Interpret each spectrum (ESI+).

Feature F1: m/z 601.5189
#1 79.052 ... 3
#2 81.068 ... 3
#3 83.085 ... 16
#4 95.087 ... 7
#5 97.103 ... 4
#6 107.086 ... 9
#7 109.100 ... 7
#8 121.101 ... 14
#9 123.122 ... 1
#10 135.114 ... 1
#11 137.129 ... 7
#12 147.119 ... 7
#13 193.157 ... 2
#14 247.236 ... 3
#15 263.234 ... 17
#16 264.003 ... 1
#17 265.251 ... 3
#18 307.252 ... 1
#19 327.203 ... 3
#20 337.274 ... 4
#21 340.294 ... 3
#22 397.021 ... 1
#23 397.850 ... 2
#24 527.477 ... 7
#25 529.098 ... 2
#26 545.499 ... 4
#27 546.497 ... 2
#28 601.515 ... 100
Ion formula probably C39H69O4+.
Peak formulas, by exact mass: m/z 81.068 C6H9+; m/z 83.085 C6H11+; m/z 107.086 C8H11+; m/z 109.100 C8H13+; m/z 121.101 C9H13+; m/z 193.157 C13H21O+; m/z 265.251 C18H33O+; m/z 337.274 C21H37O3+; m/z 527.477 C36H63O2+ (C3H6O2 lost); m/z 601.515 precursor

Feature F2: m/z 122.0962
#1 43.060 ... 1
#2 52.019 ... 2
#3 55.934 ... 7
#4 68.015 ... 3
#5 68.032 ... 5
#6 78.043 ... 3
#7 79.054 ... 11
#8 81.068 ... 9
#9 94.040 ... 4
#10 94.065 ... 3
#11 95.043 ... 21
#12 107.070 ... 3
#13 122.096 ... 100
The ion is C8H12N+.

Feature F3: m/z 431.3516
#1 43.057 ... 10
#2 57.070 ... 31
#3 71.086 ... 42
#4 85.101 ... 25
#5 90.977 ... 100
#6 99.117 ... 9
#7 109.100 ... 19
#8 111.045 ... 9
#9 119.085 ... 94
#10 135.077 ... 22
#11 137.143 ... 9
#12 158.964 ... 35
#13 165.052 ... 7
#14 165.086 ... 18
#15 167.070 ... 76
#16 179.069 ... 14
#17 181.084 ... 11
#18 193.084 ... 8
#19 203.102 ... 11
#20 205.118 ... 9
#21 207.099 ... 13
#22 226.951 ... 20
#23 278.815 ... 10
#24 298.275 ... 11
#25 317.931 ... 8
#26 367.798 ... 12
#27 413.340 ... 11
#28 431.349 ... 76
Neutral losses: H2O to 413.340. Low-mass fragments fit 119.085 C9H11+, 111.045 C6H7O2+, 99.117 C7H15+, 85.101 C6H13+, 71.086 C5H11+, 57.070 C4H9+. Formula: undetermined. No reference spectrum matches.

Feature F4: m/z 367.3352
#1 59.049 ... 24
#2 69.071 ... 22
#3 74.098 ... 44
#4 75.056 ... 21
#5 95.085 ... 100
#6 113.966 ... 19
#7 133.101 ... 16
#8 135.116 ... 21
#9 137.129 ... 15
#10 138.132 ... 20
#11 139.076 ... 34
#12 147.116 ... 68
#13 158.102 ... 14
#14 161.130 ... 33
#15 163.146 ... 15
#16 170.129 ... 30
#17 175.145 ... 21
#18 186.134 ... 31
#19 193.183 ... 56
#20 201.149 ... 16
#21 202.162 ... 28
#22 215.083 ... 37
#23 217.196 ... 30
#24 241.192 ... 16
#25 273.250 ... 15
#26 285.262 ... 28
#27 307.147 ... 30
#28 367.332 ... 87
Ion formula probably C27H43+. Some main peaks are unassigned, so the spectrum may be mixed.

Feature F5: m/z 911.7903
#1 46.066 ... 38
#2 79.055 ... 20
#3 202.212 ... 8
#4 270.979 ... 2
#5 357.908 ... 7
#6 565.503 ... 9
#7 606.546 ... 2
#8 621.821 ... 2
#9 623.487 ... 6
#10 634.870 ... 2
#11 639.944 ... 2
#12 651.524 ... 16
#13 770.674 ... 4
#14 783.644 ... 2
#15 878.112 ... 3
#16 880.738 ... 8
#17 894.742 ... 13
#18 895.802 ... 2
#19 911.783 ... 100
Ion formula probably C58H104NO6+. The selected precursor is its M+1 isotope peak.

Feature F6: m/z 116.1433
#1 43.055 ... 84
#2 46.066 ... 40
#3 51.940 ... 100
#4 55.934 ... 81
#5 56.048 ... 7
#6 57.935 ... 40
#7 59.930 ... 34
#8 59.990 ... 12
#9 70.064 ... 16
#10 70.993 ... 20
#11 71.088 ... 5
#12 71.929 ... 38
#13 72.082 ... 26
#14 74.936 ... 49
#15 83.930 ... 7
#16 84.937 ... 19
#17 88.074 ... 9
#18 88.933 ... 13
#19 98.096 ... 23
Ion C7H18N+, likely [M+H]+ of C7H17N; structure open. Some main peaks are unassigned, so the spectrum may be mixed.

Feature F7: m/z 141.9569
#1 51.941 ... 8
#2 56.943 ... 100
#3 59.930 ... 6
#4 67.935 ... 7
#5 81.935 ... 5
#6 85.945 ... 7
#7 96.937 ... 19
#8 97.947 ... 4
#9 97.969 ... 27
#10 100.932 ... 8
Reads as inorganic or metal-containing ion.

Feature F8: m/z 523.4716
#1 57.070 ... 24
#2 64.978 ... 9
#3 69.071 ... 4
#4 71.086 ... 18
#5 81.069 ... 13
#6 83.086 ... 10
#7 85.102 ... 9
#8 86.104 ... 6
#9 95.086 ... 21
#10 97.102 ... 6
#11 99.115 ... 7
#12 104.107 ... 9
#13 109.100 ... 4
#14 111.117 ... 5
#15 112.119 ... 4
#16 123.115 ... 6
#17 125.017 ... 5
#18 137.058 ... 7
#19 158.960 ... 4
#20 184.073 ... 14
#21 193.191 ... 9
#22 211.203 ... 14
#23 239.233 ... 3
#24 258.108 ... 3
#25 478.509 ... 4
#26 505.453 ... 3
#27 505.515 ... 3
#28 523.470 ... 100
Low-mass fragments fit 111.117 C8H15+, 104.107 C5H14NO+, 95.086 C7H11+, 85.102 C6H13+, 83.086 C6H11+, 71.086 C5H11+, 69.071 C5H9+, 57.070 C4H9+. Often a marker: 104.107 (choline); isomers are possible. Formula: undetermined. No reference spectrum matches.

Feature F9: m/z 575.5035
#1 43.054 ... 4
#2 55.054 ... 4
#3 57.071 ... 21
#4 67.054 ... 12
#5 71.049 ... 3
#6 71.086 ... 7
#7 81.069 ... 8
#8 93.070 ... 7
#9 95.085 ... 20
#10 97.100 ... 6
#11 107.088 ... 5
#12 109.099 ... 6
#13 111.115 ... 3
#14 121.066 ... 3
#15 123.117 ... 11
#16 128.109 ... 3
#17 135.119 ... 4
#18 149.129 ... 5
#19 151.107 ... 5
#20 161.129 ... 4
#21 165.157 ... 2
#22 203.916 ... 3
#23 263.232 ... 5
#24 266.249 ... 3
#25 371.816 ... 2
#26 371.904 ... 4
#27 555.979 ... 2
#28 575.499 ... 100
Ion formula probably C37H67O4+.
Peak formulas, by exact mass: m/z 43.054 C3H7+; m/z 55.054 C4H7+; m/z 57.071 C4H9+; m/z 67.054 C5H7+; m/z 71.049 C4H7O+; m/z 71.086 C5H11+; m/z 81.069 C6H9+; m/z 93.070 C7H9+; m/z 95.085 C7H11+; m/z 97.100 C7H13+; m/z 111.115 C8H15+; m/z 121.066 C8H9O+; m/z 123.117 C9H15+; m/z 575.499 precursor

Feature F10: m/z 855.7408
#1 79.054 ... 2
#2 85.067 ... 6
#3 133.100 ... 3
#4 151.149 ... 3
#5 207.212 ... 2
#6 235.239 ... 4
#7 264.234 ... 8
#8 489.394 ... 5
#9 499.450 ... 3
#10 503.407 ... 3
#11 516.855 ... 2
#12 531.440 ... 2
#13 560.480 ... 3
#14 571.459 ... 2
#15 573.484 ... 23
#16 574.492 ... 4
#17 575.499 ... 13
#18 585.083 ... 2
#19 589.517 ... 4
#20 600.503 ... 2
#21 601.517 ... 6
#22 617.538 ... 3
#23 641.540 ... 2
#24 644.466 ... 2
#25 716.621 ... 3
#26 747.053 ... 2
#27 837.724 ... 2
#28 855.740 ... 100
Ion formula probably C55H99O6+.
Peak formulas, by exact mass: m/z 79.054 C6H7+; m/z 133.100 C10H13+; m/z 151.149 C11H19+; m/z 489.394 C31H53O4+; m/z 499.450 C34H59O2+; m/z 503.407 C32H55O4+; m/z 531.440 C34H59O4+; m/z 573.484 C37H65O4+; m/z 575.499 C37H67O4+; m/z 589.517 C38H69O4+; m/z 601.517 C39H69O4+; m/z 855.740 precursor

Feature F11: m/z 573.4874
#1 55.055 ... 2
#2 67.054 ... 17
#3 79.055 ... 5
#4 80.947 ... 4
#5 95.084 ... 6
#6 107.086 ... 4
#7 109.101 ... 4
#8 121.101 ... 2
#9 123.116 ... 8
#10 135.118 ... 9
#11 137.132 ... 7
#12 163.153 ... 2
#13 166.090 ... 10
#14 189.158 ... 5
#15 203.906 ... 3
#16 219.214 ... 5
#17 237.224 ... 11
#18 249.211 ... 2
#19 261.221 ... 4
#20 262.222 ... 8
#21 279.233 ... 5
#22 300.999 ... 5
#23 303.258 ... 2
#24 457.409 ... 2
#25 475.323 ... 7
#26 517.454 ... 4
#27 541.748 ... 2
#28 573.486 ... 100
Ion formula probably C37H65O4+.

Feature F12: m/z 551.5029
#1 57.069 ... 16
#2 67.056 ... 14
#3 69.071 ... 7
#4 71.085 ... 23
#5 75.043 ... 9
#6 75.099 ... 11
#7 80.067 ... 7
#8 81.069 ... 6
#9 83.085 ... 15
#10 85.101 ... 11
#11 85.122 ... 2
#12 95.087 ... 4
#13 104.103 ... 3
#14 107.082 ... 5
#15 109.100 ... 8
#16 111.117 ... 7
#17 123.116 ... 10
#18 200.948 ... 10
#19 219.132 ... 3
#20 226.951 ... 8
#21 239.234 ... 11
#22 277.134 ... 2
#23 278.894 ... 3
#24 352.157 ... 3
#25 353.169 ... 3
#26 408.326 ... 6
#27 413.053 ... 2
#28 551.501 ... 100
Ion formula probably C35H67O4+.
Peak formulas, by exact mass: m/z 57.069 C4H9+; m/z 69.071 C5H9+; m/z 71.085 C5H11+; m/z 75.043 C3H7O2+; m/z 81.069 C6H9+; m/z 83.085 C6H11+; m/z 85.101 C6H13+; m/z 111.117 C8H15+; m/z 123.116 C9H15+; m/z 551.501 precursor

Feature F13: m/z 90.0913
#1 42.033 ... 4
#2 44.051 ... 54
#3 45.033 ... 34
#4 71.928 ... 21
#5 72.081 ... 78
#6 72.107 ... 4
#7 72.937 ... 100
Ion C4H12NO+, likely [M+H]+ of C4H11NO; structure open.

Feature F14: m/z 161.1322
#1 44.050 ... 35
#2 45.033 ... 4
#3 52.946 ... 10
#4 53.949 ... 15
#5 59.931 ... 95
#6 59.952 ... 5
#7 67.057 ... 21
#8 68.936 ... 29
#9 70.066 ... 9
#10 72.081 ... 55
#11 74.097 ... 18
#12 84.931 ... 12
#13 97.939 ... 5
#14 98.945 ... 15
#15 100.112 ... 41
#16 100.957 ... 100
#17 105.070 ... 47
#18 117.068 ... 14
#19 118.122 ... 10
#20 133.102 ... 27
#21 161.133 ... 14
Neutral losses: C4H8 to 105.070. Low-mass fragments fit 133.102 C10H13+, 105.070 C8H9+. Formula: undetermined. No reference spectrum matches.

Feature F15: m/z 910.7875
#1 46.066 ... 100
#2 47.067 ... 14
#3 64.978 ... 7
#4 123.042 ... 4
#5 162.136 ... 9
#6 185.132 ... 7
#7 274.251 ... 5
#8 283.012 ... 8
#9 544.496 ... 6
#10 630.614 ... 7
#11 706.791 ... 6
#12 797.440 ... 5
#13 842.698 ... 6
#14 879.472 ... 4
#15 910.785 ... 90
Ion formula probably C58H104NO6+.
Peak formulas, by exact mass: m/z 185.132 C14H17+; m/z 274.251 C19H32N+; m/z 544.496 C32H66NO5+; m/z 630.614 C42H80NO2+; m/z 910.785 precursor

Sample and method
Species: Homo sapiens
Acquired on: 6545 Q-TOF LC/MS
Dataset: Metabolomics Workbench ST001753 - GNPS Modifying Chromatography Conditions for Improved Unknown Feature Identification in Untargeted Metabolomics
